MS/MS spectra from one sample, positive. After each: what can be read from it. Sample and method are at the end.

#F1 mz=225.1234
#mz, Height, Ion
134.0964, 1.00, C9H12N+
116.0702, 0.57, C5H10NO2+
86.0964, 0.40, C5H12N+
70.0658, 0.28, C4H8N+
85.0282, 0.25, C4H5O2+
84.0827, 0.20, 
161.1062, 0.20, 
107.0869, 0.14, 
144.1012, 0.10, 
135.1011, 0.09, 
124.0049, 0.08, 
162.1128, 0.08, 
69.0734, 0.07, 
84.9586, 0.07, 
206.0334, 0.06, 
152.0041, 0.06, 
125.0426, 0.06, 
121.1006, 0.05, C9H13+
91.0528, 0.05, 
-> Best ion formula, uncertain: C11H17N2O3+. Eluted at 188 s.

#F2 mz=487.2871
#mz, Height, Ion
143.1188, 1.00, C7H15N2O+
285.1559, 0.41, C12H21N4O4+
86.0972, 0.40, C5H12N+
228.1342, 0.33, C10H18N3O3+
171.1123, 0.33, C8H15N2O2+
211.1799, 0.26, 
370.2451, 0.24, C17H32N5O4+
200.1397, 0.22, C9H18N3O2+
203.1400, 0.16, C9H19N2O3+
160.0426, 0.15, 
257.1598, 0.12, 
183.1126, 0.11, C9H15N2O2+
144.1212, 0.10, 
155.1179, 0.09, C8H15N2O+
286.1559, 0.09, 
239.1757, 0.08, C13H23N2O2+
352.2358, 0.07, C17H30N5O3+
240.1339, 0.06, C11H18N3O3+
320.1263, 0.06, 
115.0500, 0.06, C4H7N2O2+
299.1708, 0.06, 
353.2266, 0.06, 
349.0857, 0.06, 
229.1379, 0.06, 
239.1526, 0.05, 
201.1418, 0.05, 
296.1963, 0.05, 
172.1171, 0.05, 
129.1033, 0.05, C6H13N2O+
212.1838, 0.05, 
217.1186, 0.05, C9H17N2O4+
114.0357, 0.04, 
313.2244, 0.04, C15H29N4O3+
256.1301, 0.04, C11H18N3O4+
120.0816, 0.04, C8H10N+
159.0918, 0.04, C10H11N2+
-> Likely formula C21H38N6O7 ([M+H]+, ion C21H39N6O7+). Eluted at 212 s.

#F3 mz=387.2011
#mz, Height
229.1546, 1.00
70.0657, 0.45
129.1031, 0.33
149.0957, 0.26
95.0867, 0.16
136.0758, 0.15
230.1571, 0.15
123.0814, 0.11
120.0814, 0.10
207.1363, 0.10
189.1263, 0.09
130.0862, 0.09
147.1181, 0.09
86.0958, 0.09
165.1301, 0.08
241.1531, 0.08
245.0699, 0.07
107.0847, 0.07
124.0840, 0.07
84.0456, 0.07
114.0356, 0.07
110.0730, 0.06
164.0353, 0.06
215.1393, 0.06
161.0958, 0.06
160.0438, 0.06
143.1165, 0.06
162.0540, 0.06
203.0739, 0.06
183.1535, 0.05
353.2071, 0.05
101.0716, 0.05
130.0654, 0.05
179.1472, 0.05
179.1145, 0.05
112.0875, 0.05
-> Low-mass fragments fit 136.0758 C8H10NO+, 130.0862 C6H12NO2+, 130.0654 C9H8N+, 120.0814 C8H10N+, 112.0875 C5H10N3+, 101.0716 C4H9N2O+, 70.0657 C4H8N+. Commonly read as 136.0758 (tyrosine immonium), 70.0657 (proline immonium), though other structures fit. Eluted at 214 s.

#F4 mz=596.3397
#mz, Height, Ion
155.0817, 1.00, C7H11N2O2+
254.1506, 0.61, C12H20N3O3+
173.0925, 0.49, C7H13N2O3+
172.1091, 0.24, C7H14N3O2+
226.1544, 0.23, C9H18N6O+•
311.1730, 0.21, C16H25NO5+•
426.2404, 0.19, C24H32N3O4+
86.0969, 0.17, C5H12N+
129.1025, 0.16, C6H13N2O+
207.0637, 0.16, C7H7N6O2+
396.2617, 0.14, C19H34N5O4+
271.0588, 0.14, C11H7N6O3+
127.0862, 0.13, C6H11N2O+
424.2567, 0.12, C20H34N5O5+
181.0976, 0.12, C9H13N2O2+
120.0821, 0.11, 
215.1392, 0.10, C10H19N2O3+
72.0834, 0.10, 
189.0878, 0.10, 
425.2574, 0.10, 
230.1118, 0.09, 
193.0986, 0.09, 
70.0664, 0.08, 
213.1606, 0.08, C11H21N2O2+
268.1626, 0.08, C8H22N5O5+
157.0968, 0.08, C7H13N2O2+
202.0823, 0.08, C7H12N3O4+
325.1864, 0.08, C14H29O8+
174.0965, 0.08, 
283.1814, 0.07, C18H23N2O+
312.1671, 0.07, C13H22N5O4+
200.1085, 0.07, 
116.0703, 0.07, C5H10NO2+
255.1537, 0.07, 
329.1807, 0.07, 
342.2253, 0.07, C14H28N7O3+
-> Best ion formula, uncertain: C27H46N7O8+. Eluted at 223 s.
Possible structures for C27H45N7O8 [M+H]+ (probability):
- 6% CC1NC(=O)C(CO)NC(=O)C(C)(C)NC(=O)C(C(C)C)NC(=O)CNC(=O)C2CCCN2C(=O)C(C(C)C)NC1=O (in silico)
- 4% CC(C)CC(NC(=O)C(NC(=O)CNC(=O)CNC(=O)C1CCCN1)C(C)C)C(=O)N1CCCC1C(=O)NCC(=O)O
- 90% something else

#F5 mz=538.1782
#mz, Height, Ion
174.0597, 1.00, 
332.1086, 0.97, 
159.0589, 0.64, C6H11N2OS+
183.0607, 0.51, C4H11N2O6+
160.0434, 0.47, C6H10NO2S+
120.0813, 0.42, C8H10N+
155.0821, 0.38, C7H11N2O2+
122.0604, 0.33, C7H8NO+
128.0531, 0.21, C6H10NS+
333.1118, 0.20, 
116.0722, 0.20, 
139.0853, 0.19, C5H9N5+•
349.0866, 0.17, C16H17N2O5S+
189.0720, 0.16, 
334.1070, 0.14, 
267.1463, 0.14, C12H19N4O3+
86.0965, 0.12, C5H12N+
177.0534, 0.12, C8H7N3O2+•
278.1399, 0.12, 
156.0808, 0.12, C11H10N+
171.1128, 0.11, C8H15N2O2+
258.0932, 0.11, 
70.0676, 0.10, 
176.0538, 0.10, C10H10NS+
114.0384, 0.09, C5H8NS+
115.0887, 0.09, 
129.1030, 0.09, C6H13N2O+
286.1051, 0.09, C12H20N3OS2+
199.1072, 0.09, C9H15N2O3+
171.0768, 0.09, C7H11N2O3+
184.0621, 0.08, 
130.0705, 0.08, 
254.1535, 0.08, 
323.1012, 0.08, 
389.1332, 0.08, 
277.1123, 0.08, C13H17N4OS+
-> Likely formula C23H31N5O6S2 ([M+H]+, ion C23H32N5O6S2+). Eluted at 230 s.
Possible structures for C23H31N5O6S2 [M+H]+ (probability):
- 23% CC1(C)SC(CNC(=O)C2N3C(=O)C(NC(=O)C(N)c4ccc(O)cc4)C3SC2(C)C)NC1C(=O)O (in silico)
- 77% something else

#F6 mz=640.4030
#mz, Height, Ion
428.2513, 1.00, C19H34N5O6+
254.1505, 0.44, C12H20N3O3+
155.0821, 0.37, C7H11N2O2+
429.2532, 0.22, 
226.1552, 0.15, C11H20N3O2+
185.1659, 0.12, C10H21N2O+
311.1724, 0.11, C14H23N4O4+
410.2419, 0.08, 
175.1076, 0.08, C7H15N2O3+
127.0862, 0.08, C6H11N2O+
86.0972, 0.07, C5H12N+
213.1591, 0.07, 
274.1762, 0.07, C12H24N3O4+
70.0668, 0.06, 
157.0962, 0.06, 
466.3012, 0.06, 
331.1965, 0.05, 
255.1496, 0.05, C16H19N2O+
329.1806, 0.05, 
173.0952, 0.05, 
430.2558, 0.05, 
312.1735, 0.04, 
382.2466, 0.04, C18H32N5O4+
367.2309, 0.04, 
136.0764, 0.04, 
199.1815, 0.04, 
156.0835, 0.04, 
330.1816, 0.03, 
602.0163, 0.03, 
129.1041, 0.03, 
313.1918, 0.03, 
207.0642, 0.03, 
200.1405, 0.03, 
283.1751, 0.03, 
227.1578, 0.03, 
143.0808, 0.03, 
-> Likely formula C30H53N7O8 ([M+H]+, ion C30H54N7O8+). Class: Polypeptides. Eluted at 233 s.

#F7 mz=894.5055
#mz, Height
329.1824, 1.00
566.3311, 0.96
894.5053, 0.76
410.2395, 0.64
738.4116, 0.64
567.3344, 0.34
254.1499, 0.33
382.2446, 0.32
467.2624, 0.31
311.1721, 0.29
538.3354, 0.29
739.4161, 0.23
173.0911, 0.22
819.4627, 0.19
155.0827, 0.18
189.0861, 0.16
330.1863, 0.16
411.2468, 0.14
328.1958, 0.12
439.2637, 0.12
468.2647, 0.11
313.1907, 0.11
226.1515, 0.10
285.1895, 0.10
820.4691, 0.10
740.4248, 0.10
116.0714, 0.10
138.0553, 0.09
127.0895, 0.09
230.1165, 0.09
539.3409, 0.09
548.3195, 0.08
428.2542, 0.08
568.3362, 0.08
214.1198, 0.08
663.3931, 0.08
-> Low-mass fragments fit 138.0553 C7H8NO2+. Eluted at 234 s.

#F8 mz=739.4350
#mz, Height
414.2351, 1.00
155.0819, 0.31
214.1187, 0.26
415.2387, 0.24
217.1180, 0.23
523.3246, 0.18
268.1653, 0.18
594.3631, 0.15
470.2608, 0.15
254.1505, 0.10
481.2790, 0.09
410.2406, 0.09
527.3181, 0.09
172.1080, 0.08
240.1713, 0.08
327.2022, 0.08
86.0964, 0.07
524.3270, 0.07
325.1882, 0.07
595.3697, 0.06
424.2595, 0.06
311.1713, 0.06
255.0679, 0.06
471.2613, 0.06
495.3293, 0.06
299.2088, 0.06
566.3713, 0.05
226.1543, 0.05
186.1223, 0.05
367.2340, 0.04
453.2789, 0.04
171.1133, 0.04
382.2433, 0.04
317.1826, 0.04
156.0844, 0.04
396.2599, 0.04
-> Low-mass fragments fit 172.1080 C7H14N3O2+, 155.0819 C7H11N2O2+, 86.0964 C5H12N+. Eluted at 240 s.

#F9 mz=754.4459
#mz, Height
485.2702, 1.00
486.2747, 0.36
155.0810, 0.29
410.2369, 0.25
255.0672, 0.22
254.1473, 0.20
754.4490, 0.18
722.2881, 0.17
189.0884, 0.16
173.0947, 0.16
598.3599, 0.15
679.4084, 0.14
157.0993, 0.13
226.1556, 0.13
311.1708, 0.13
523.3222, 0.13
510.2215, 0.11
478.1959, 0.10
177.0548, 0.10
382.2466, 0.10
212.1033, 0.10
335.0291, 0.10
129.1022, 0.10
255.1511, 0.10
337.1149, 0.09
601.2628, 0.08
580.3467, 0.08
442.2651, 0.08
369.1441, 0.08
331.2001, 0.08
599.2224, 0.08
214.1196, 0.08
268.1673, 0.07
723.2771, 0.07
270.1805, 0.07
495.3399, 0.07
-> Low-mass fragments fit 129.1022 C6H13N2O+. Eluted at 240 s.

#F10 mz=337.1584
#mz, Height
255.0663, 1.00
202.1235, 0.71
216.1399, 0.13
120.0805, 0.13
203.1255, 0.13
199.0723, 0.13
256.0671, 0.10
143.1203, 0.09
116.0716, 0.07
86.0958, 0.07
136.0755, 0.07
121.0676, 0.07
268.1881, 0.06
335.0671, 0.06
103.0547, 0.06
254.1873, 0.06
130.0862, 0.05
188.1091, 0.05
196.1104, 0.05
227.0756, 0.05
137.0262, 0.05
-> Low-mass fragments fit 136.0755 C8H10NO+, 130.0862 C6H12NO2+, 103.0547 C8H7+. Eluted at 244 s.

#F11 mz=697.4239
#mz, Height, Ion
428.2518, 1.00, C19H34N5O6+
254.1491, 0.27, C10H18N6O2+•
429.2557, 0.27, 
155.0821, 0.26, C7H11N2O2+
523.3265, 0.14, 
311.1718, 0.11, C14H23N4O4+
226.1549, 0.10, C11H20N3O2+
175.1089, 0.08, C7H15N2O3+
410.2410, 0.08, C19H32N5O5+
157.0969, 0.08, C7H13N2O2+
541.3345, 0.08, C25H45N6O7+
172.1089, 0.07, C7H14N3O2+
270.1840, 0.06, 
495.3304, 0.05, C24H43N6O5+
86.0969, 0.05, C5H12N+
697.4266, 0.05, C32H57N8O9+ precursor
274.1782, 0.05, C13H20N7+
283.1763, 0.04, 
524.3264, 0.04, 
679.4134, 0.04, 
129.1008, 0.04, 
382.2472, 0.04, 
367.2345, 0.04, 
339.2432, 0.03, 
183.1493, 0.03, 
580.3542, 0.03, 
211.1452, 0.03, 
70.0664, 0.03, 
695.2173, 0.03, 
189.0849, 0.03, 
424.2547, 0.03, 
329.1791, 0.02, 
285.1919, 0.02, 
173.0923, 0.02, 
255.1515, 0.02, 
268.1664, 0.02, 
-> Best ion formula, uncertain: C32H57N8O9+. Eluted at 246 s.

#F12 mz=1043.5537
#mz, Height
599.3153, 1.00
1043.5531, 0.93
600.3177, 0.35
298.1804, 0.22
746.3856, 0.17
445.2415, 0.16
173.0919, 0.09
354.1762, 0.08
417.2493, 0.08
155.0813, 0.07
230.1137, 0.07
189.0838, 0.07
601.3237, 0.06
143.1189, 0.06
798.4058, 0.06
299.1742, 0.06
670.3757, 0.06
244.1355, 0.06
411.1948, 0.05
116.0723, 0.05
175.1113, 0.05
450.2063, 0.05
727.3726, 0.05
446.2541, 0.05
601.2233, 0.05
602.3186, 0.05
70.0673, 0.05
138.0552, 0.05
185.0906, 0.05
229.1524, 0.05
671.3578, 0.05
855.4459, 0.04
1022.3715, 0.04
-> Low-mass fragments fit 173.0919 C7H13N2O3+, 155.0813 C7H11N2O2+. Eluted at 254 s.

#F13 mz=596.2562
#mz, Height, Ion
462.2668, 1.00, 
337.2529, 0.89, C24H33O+
126.0225, 0.45, C2H8NO3S+
319.2414, 0.37, 
227.1437, 0.31, C16H19O+
463.2695, 0.30, 
209.1336, 0.25, C16H17+
480.2803, 0.18, C22H42NO10+
338.2560, 0.16, 
208.0646, 0.14, C7H14NO4S+
213.1641, 0.14, C16H21+
159.1163, 0.10, C12H15+
233.1659, 0.10, 
261.1599, 0.09, 
464.2617, 0.09, 
320.2439, 0.08, 
185.1322, 0.08, C14H17+
183.1164, 0.08, C14H15+
107.0877, 0.07, 
227.1857, 0.07, 
157.1012, 0.07, C12H13+
481.2805, 0.07, C26H41O8+
234.1684, 0.07, 
536.2462, 0.07, 
147.1182, 0.07, 
368.1848, 0.06, 
161.1326, 0.06, C12H17+
516.2074, 0.06, 
120.0816, 0.06, C8H10N+
126.0546, 0.06, C6H8NO2+
367.1794, 0.06, C16H31O7S+
352.1559, 0.06, 
369.1982, 0.06, 
199.1483, 0.05, C15H19+
186.0779, 0.05, 
145.1001, 0.05, 
-> [M+H]+ of C26H45NO10S2; a weak lead is 3-Sulfocholyltaurine, CC(CCC(=O)NCCS(=O)(=O)O)C1CCC2C3C(O)CC4CC(OS(=O)(=O)O)CCC4(C)C3CC(O)C12C or something close to it. Eluted at 270 s.
Possible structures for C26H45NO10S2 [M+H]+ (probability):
- 40% 3-Sulfocholyltaurine, CC(CCC(=O)NCCS(=O)(=O)O)C1CCC2C3C(O)CC4CC(OS(=O)(=O)O)CCC4(C)C3CC(O)C12C
- 13% CC(CCC(=O)NCCS(=O)(=O)O)C1CCC2C3C(OS(=O)(=O)O)CC4CC(O)CCC4(C)C3CC(O)C12C
- 6% CC(CCC(=O)NCCS(=O)(=O)O)C1CCC2C3C(OS(=O)(=O)O)C(O)C4CC(O)CCC4(C)C3CCC12C
- 41% something else

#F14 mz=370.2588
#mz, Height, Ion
131.0278, 1.00, 
370.2590, 0.74, C20H36NO5+ precursor
191.1437, 0.59, C13H19O+
157.0068, 0.40, 
95.0863, 0.39, C7H11+
135.1171, 0.38, C10H15+
85.0296, 0.35, 
144.1009, 0.31, 
133.1020, 0.29, C10H13+
119.0858, 0.28, C9H11+
149.1317, 0.22, 
137.0956, 0.20, C9H13O+
107.0850, 0.19, C8H11+
163.1478, 0.19, C12H19+
209.1544, 0.18, C13H21O2+
109.1020, 0.16, C8H13+
173.1333, 0.14, C13H17+
81.0709, 0.12, C6H9+
85.0659, 0.12, C5H9O+
97.0639, 0.10, 
145.1018, 0.10, 
153.1290, 0.10, 
167.1421, 0.10, 
93.0717, 0.09, 
147.1170, 0.08, C11H15+
111.0797, 0.08, C7H11O+
121.1017, 0.08, C9H13+
101.0187, 0.07, 
174.1353, 0.07, 
117.0706, 0.07, C9H9+
131.0843, 0.07, 
158.0074, 0.06, 
133.0247, 0.06, 
181.1572, 0.06, 
210.1558, 0.05, 
159.0027, 0.05, 
-> Ion formula C20H36NO5+; adduct and structure open. This scan alone may not settle the call. Eluted at 279 s.

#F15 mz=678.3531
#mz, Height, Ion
462.2661, 1.00, 
337.2538, 0.46, C24H33O+
463.2702, 0.31, 
478.2627, 0.22, 
335.2387, 0.20, C24H31O+
480.2749, 0.18, C29H38NO5+
338.2571, 0.12, 
187.0609, 0.11, C8H11O5+
227.1443, 0.10, C16H19O+
460.2499, 0.10, 
319.2425, 0.10, C24H31+
208.0626, 0.09, 
127.0384, 0.08, C6H7O3+
498.2859, 0.08, C29H40NO6+
213.1648, 0.08, C16H21+
126.0217, 0.07, C2H8NO3S+
97.0297, 0.06, 
479.2651, 0.06, 
228.1441, 0.06, 
496.2740, 0.05, C26H42NO6S+
464.2809, 0.05, C29H38NO4+
481.2821, 0.05, C26H41O8+
229.1618, 0.05, C13H25OS+
439.3566, 0.05, C30H47O2+
241.1951, 0.04, C18H25+
247.0837, 0.04, 
187.1457, 0.04, 
336.2378, 0.04, C16H34NO6+
461.2515, 0.04, 
209.1310, 0.04, 
378.1734, 0.04, 
320.2411, 0.04, 
211.1464, 0.04, 
177.0403, 0.03, 
253.1569, 0.03, 
355.2699, 0.03, 
-> [M+H]+ of C32H55NO12S; a weak lead is CC(CCC(=O)NCCS(=O)(=O)O)C1CCC2C3C(O)CC4CC(OC5OC(CO)C(O)C(O)C5O)CCC4(C)C3CC(O)C12C or something close to it. Eluted at 281 s.
Possible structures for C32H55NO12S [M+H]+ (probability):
- 43% CC(CCC(=O)NCCS(=O)(=O)O)C1CCC2C3C(O)CC4CC(OC5OC(CO)C(O)C(O)C5O)CCC4(C)C3CC(O)C12C
- 57% something else

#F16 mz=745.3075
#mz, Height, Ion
583.2552, 1.00, 
584.2573, 0.39, 
297.1195, 0.27, 
585.2618, 0.17, 
622.0234, 0.07, 
644.0081, 0.07, 
742.3322, 0.06, 
564.2735, 0.06, 
727.3013, 0.06, 
743.3280, 0.06, 
742.2977, 0.05, 
227.1238, 0.05, C7H19N2O6+
729.3246, 0.05, 
743.2512, 0.05, 
-> Likely formula C39H44N4O11 ([M+H]+, ion C39H45N4O11+). Eluted at 314 s.

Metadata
Source: Acinonyx jubatus
Mass spectrometer: maXis
Study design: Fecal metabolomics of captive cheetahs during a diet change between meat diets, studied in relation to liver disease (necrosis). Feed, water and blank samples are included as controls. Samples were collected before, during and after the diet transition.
Sample: method: C18 positive ESI maXis; health: healthy; treatment: original diet (Special Beef); material: feces
Project: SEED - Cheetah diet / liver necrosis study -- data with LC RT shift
